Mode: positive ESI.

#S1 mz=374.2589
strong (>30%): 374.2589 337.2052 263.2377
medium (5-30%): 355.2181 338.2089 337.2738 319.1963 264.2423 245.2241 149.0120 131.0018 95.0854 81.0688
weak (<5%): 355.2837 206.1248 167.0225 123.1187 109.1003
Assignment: By mass alone: 95.0854 C7H11+. RT = 8.8 min

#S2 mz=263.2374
strong (>30%): 263.2383 [C18H31O+ precursor]
medium (5-30%): 245.2273 [C18H29+] 163.1475 [C12H19+] 161.1380 151.1472 149.1325 [C11H17+] 133.1030 123.1155 121.1010 [C9H13+] 109.1008 [C8H13+] 95.0860 [C7H11+] 83.0843 81.0687
weak (<5%): 189.1651 179.1797 [C13H23+] 137.1320 [C10H17+] 135.1207 111.0814 [C7H11O+]
Assignment: Composition C18H31O+; not identified further. A better scan would help confirm this. (p = 0.96). RT = 8.8 min

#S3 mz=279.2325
strong (>30%): 279.2333 [C18H31O2+ precursor] 123.1169 [C9H15+] 109.1004 [C8H13+] 95.0857 [C7H11+] 81.0700 [C6H9+]
medium (5-30%): 261.2218 [C18H29O+] 209.1501 205.1661 177.1288 159.1167 149.1340 109.0735 93.0730
weak (<5%): 151.1135 124.1177 111.0823 97.1025 96.0872
Assignment: Composition C18H31O2+; not identified further. A better scan would help confirm this. (p = 0.97). RT = 8.9 min

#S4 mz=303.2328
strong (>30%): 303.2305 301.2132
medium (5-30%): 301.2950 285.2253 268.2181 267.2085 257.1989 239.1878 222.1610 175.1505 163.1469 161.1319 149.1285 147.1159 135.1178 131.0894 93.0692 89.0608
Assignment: Ion formula probably C20H31O2+. RT = 8.9 min

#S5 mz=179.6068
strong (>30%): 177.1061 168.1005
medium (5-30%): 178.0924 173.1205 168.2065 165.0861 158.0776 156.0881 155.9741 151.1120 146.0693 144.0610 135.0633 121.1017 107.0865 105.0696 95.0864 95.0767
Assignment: Not annotated. RT = 8.9 min

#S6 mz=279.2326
strong (>30%): 279.2327 [C18H31O2+ precursor]
medium (5-30%): 261.2221 [C18H29O+] 137.1328 [C10H17+] 123.1166 [C9H15+] 109.1007 [C8H13+] 95.0849 [C7H11+] 81.0697 [C6H9+]
weak (<5%): 243.2120 237.1845 [C15H25O2+] 223.1698 [C14H23O2+] 209.1536 [C13H21O2+] 179.1409 151.1111 [C10H15O+] 149.1343 138.1357 135.1154 121.1001 97.1003 [C7H13+]
Assignment: Probably FA 18:3, C18H30O2, as [M+H]+. (p = 0.80). RT = 8.9 min

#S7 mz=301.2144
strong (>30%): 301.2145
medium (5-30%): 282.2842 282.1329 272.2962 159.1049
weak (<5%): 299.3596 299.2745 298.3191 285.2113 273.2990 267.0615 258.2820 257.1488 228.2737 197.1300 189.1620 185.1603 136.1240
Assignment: Composition C18H30NaO2+; not identified further. Another ion of the same compound would help confirm this. RT = 8.9 min

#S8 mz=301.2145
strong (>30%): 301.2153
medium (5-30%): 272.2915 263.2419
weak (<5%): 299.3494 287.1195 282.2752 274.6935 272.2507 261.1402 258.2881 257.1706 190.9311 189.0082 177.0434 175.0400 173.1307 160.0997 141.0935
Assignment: Composition C18H30NaO2+; not identified further. Another ion of the same compound would help confirm this. RT = 8.9 min

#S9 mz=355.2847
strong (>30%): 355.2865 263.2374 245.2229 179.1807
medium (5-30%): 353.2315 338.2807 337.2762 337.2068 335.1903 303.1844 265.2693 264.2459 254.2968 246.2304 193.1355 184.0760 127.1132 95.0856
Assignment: Probably MG 18:2, C21H38O4, as [M+H]+. RT = 9.0 min

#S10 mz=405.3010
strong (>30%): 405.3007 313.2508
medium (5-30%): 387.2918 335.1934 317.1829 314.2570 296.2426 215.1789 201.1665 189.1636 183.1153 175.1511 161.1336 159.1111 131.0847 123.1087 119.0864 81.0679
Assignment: Ion formula probably C25H41O4+. RT = 9.0 min

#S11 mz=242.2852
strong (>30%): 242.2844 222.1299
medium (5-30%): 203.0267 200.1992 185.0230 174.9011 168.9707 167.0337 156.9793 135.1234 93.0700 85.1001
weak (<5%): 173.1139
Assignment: Ion formula probably C16H36N+. A better scan would help confirm this. Some main peaks are unassigned, so the spectrum may be mixed. RT = 9.0 min

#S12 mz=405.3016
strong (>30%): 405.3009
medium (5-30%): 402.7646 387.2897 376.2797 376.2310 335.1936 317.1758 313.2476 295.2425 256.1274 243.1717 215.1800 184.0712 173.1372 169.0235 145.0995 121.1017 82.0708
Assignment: Neutral losses: H2O to 387.2897. By mass alone: 121.1017 C9H13+. RT = 9.0 min

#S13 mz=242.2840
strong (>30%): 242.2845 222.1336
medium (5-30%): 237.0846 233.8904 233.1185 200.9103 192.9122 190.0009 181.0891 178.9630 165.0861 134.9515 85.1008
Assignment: Ion formula probably C16H36N+. A better scan would help confirm this. RT = 9.0 min

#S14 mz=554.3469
strong (>30%): 554.3470 [C26H53NO9P+ precursor] 369.3362 [C23H45O3+]
medium (5-30%): 539.9963 536.9909 536.3287 528.0016 449.3027 [C23H46O6P+] 413.2772 409.7437 383.3371 382.3282 380.2670 370.3383 369.2946 173.0207 [C3H10O6P+] 155.0113 [C3H8O5P+] 106.0491 [C3H8NO3+] 88.0381
Assignment: Probably LPS 20:0, C26H52NO9P, as [M+H]+. A better scan would help confirm this. (p = 0.73). RT = 9.0 min

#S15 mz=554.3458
strong (>30%): 554.3480 [C26H53NO9P+ precursor] 369.3369 [C23H45O3+]
medium (5-30%): 537.9935 537.3260 536.3326 [C26H51NO8P+] 528.0025 449.3065 382.3307 [C23H44NO3+] 370.3366 260.0432 155.0107 [C3H8O5P+] 106.0507 [C3H8NO3+] 88.0392 [C3H6NO2+]
weak (<5%): 552.4216 519.7552 453.9506 186.0251 173.0175
Assignment: Probably LPS 20:0, C26H52NO9P, as [M+H]+. (p = 0.86). RT = 9.1 min

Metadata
Organism: Mus musculus
Acquired on: Bruker impact HD (Q-TOF)
Preparation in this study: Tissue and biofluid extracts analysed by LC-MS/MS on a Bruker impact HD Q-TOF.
Treatment: poly(I:C) (maternal immune stimulation)
Material: maternal small intestine
Time: embryonic day 17.5
Project: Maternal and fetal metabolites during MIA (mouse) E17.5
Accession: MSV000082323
